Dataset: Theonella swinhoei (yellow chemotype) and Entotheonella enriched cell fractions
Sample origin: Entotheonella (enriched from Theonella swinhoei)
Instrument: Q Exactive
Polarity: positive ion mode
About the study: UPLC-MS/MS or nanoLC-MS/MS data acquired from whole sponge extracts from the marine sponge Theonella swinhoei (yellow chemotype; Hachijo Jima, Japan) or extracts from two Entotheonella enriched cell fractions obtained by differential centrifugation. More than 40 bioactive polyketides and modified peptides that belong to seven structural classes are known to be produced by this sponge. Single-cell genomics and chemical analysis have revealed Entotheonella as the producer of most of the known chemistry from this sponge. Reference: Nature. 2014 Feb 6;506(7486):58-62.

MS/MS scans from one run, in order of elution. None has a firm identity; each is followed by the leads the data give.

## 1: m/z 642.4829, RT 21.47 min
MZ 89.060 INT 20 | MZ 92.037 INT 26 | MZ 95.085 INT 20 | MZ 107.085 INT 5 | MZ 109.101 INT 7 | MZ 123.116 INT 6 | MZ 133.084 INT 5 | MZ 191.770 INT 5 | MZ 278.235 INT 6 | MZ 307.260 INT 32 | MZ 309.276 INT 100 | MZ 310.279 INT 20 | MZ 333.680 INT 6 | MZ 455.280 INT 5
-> By mass alone: 123.116 C9H15+, 109.101 C8H13+, 107.085 C8H11+, 95.085 C7H11+, 89.060 C4H9O2+. Commonly read as 89.060 (polyethylene glycol unit), though other structures fit. Formula: undetermined. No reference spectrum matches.

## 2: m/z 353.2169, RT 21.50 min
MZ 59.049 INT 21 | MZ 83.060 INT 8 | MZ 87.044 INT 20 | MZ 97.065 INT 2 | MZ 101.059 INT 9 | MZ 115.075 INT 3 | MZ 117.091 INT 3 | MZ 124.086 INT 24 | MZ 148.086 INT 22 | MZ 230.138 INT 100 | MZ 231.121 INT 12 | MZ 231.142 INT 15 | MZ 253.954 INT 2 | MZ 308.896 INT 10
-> By mass alone: 148.086 C8H10N3+, 124.086 C6H10N3+, 101.059 C5H9O2+, 87.044 C4H7O2+, 83.060 C4H7N2+, 59.049 C3H7O+. Formula: undetermined. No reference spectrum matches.

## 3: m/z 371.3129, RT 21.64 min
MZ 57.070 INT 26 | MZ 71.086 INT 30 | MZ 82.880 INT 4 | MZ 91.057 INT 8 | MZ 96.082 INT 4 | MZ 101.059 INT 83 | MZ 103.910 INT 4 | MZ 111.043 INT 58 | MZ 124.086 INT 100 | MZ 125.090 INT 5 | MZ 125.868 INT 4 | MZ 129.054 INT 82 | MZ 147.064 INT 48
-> Composition C22H43O4+; not identified further. Class: Fatty Acyls. This scan alone may not settle the call.
Peaks: 57.070 C4H9+; 71.086 C5H11+; 101.059 C5H9O2+; 111.043 C6H7O2+; 129.054 C6H9O3+; 147.064 C6H11O4+
